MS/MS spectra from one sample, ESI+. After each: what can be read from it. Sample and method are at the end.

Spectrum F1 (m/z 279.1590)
Large (over 25%): [149.0230 [C8H5O3+]]
Medium (5 to 25%): [261.2204]
Small (up to 5%): [123.1168 [C9H15+],95.0854 [C7H11+]]
Assignment: Likely formula C16H22O4 ([M+H]+, ion C16H23O4+). Likely class: Benzene and substituted derivatives. Retention 1254 s.
Candidates for C16H22O4 [M+H]+, with the chance of each: Dibutyl phthalate, CCCCOC(=O)c1ccccc1C(=O)OCCCC: 0.30 | Diisobutyl phthalate, CC(C)COC(=O)c1ccccc1C(=O)OCC(C)C: 0.07 | MEHP, CCCCC(CC)COC(=O)c1ccccc1C(=O)O: 0.05 | not listed: 0.58

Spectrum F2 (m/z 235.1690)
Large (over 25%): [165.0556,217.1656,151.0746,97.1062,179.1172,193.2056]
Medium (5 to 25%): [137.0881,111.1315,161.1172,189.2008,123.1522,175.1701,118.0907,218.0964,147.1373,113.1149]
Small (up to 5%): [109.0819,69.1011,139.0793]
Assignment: Composition C15H23O2+; not identified further. A better scan would help confirm this. Some main peaks are unassigned, so the spectrum may be mixed. Retention 1200 s.

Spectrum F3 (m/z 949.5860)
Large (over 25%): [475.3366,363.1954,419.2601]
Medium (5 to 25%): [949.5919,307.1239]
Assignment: Best ion formula, uncertain: C56H87O8P2+. A better scan would help confirm this. Retention 1201 s.
Candidates for C28H43O4P [2M+H]+, with the chance of each: bis(2,4-ditert-butylphenyl) hydrogen phosphate, CC(C)(C)c1ccc(OP(=O)(O)Oc2ccc(C(C)(C)C)cc2C(C)(C)C)c(C(C)(C)C)c1: 0.29 | bis(2,6-ditert-butylphenyl) hydrogen phosphate, CC(C)(C)c1cccc(C(C)(C)C)c1OP(=O)(O)Oc1c(C(C)(C)C)cccc1C(C)(C)C: 0.03 | not listed: 0.68

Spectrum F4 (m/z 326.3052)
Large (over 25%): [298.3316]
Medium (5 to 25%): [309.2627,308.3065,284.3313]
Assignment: Best ion formula, uncertain: C20H40NO2+. A better scan would help confirm this. Some main peaks are unassigned, so the spectrum may be mixed. Retention 1247 s.

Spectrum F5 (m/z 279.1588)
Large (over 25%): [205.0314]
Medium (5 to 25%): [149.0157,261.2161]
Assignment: Composition C16H23O4+; not identified further. A better scan would help confirm this. Some main peaks are unassigned, so the spectrum may be mixed. Retention 1191 s.

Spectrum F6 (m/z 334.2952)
Large (over 25%): [113.0594 [C6H9O2+],131.0698 [C6H11O3+],317.2832,109.1007 [C8H13+],123.1164 [C9H15+],95.0853 [C7H11+]]
Medium (5 to 25%): [135.1162 [C10H15+],111.1163 [C8H15+],316.2541,97.1010 [C7H13+],119.0847 [C9H11+],149.1316 [C11H17+],121.1003 [C9H13+],306.1778,151.1478 [C11H19+],137.1319 [C10H17+],107.0856 [C8H11+],163.1478 [C12H19+],110.1044,150.0624,240.1015,299.2713,316.3027,180.1737 [C12H22N+],211.1665,316.1923,305.1692,93.0699 [C7H9+]]
Assignment: Best ion formula, uncertain: C18H40NO4+. The call may need more than this one scan. Retention 1180 s.
Candidates for C18H36O4 [M+NH4]+, with the chance of each: 9,10-Dihydroxystearic acid, CCCCCCCCC(O)C(O)CCCCCCCC(=O)O: 0.33 | not listed: 0.67

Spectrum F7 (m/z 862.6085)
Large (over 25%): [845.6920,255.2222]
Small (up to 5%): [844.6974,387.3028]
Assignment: Best ion formula, uncertain: C42H88NO16+. A better scan would help confirm this. Some main peaks are unassigned, so the spectrum may be mixed. Retention 1184 s.

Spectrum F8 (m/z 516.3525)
Large (over 25%): [103.0388 [C4H7O3+]]
Medium (5 to 25%): [121.0645 [C8H9O+],165.0904 [C10H13O2+],247.2048 [C17H27O+],291.2311 [C19H31O2+],209.1165 [C12H17O3+],147.0647 [C6H11O4+],147.0801 [C10H11O+]]
Small (up to 5%): [133.0856]
Assignment: Likely formula C27H46O8 ([M+NH4]+, ion C27H50NO8+). A better scan would help confirm this. Retention 1228 s.
Candidates for C27H46O8 [M+NH4]+, with the chance of each: CCCCCCCCCc1ccc(OCCOCCOCCOCCOCCOCC(=O)O)cc1: 0.26 | CCCCCCC(C)(C)c1ccc(OCCOCCOCCOCCOCCOCC(=O)O)cc1 (in silico): 0.05 | CCC(C)CCC(CC)c1ccc(OCCOCCOCCOCCOCCOCC(=O)O)cc1: 0.03 | not listed: 0.66

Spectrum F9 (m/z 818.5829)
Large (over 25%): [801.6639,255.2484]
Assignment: Composition C40H84NO15+; not identified further. A better scan would help confirm this. Some main peaks are unassigned, so the spectrum may be mixed. Retention 1196 s.

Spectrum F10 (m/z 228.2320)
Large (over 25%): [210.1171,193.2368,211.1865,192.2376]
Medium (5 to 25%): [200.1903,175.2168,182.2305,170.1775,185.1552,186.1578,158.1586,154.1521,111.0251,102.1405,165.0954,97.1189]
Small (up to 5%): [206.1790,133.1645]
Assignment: Best ion formula, uncertain: C14H30NO+. A better scan would help confirm this. Some main peaks are unassigned, so the spectrum may be mixed. Retention 1209 s.

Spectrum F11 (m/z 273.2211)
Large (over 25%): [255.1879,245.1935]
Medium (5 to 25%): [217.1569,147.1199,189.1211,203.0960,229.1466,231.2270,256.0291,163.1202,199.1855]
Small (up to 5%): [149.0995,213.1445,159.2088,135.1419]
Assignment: Best ion formula, uncertain: C19H29O+. A better scan would help confirm this. Some main peaks are unassigned, so the spectrum may be mixed. Retention 1224 s.

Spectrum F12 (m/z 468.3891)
Large (over 25%): [133.0857,177.1116]
Medium (5 to 25%): [283.1743 [C12H27O7+],451.3616 [C24H51O7+],257.2467 [C16H33O2+],239.1483 [C10H23O6+],195.1222 [C8H19O5+],117.0908 [C6H13O2+]]
Small (up to 5%): [97.1011 [C7H13+]]
Assignment: [M+NH4]+ of C24H50O7; a weak lead is Hexaethylene glycol monododecyl ether, CCCCCCCCCCCCOCCOCCOCCOCCOCCOCCO or something close to it. Likely class: Organooxygen compounds. Retention 1213 s.
Candidates for C24H50O7 [M+NH4]+, with the chance of each: Hexaethylene glycol monododecyl ether, CCCCCCCCCCCCOCCOCCOCCOCCOCCOCCO: 0.34 | not listed: 0.66

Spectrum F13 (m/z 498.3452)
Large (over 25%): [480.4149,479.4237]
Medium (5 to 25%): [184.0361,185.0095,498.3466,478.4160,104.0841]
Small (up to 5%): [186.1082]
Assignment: Best ion formula, uncertain: C24H51NO7P+. The selected precursor is its M+2 isotope peak. Retention 1244 s.

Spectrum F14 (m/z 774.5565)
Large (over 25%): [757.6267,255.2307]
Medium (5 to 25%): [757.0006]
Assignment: Composition C38H80NO14+; not identified further. A better scan would help confirm this. Some main peaks are unassigned, so the spectrum may be mixed. Retention 1210 s.

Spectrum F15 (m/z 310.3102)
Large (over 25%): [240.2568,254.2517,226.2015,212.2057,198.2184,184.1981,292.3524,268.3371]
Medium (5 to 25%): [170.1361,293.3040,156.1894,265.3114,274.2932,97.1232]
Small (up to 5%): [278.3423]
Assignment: Best ion formula, uncertain: C20H40NO+. A better scan would help confirm this. Some main peaks are unassigned, so the spectrum may be mixed. Retention 1249 s.

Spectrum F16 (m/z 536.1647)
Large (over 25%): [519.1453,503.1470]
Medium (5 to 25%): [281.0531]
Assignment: Likely siloxane background ion. A better scan would help confirm this. Retention 1225 s.

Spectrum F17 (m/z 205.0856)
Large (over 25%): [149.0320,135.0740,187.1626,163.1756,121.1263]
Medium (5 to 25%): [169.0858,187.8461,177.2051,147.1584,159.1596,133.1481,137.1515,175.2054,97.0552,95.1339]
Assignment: Composition C12H13O3+; not identified further. A better scan would help confirm this. Some main peaks are unassigned, so the spectrum may be mixed. Retention 1242 s.

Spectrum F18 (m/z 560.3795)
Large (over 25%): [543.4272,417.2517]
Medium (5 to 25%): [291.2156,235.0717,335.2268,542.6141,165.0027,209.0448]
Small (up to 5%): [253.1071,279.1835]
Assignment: Best ion formula, uncertain: C29H54NO9+. A better scan would help confirm this. Some main peaks are unassigned, so the spectrum may be mixed. Retention 1202 s.

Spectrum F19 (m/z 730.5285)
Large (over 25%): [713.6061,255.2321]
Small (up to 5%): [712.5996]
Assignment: Composition C36H76NO13+; not identified further. A better scan would help confirm this. Some main peaks are unassigned, so the spectrum may be mixed. Retention 1220 s.

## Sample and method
Organism: Homo sapiens
MS platform: LTQ Orbitrap Velos
Run details: method: lipidomics LC-MS/MS, HSST3 column, positive mode; time: 24 h; material: primary lung fibroblasts; treatment: icMERS-CoV infection
Study: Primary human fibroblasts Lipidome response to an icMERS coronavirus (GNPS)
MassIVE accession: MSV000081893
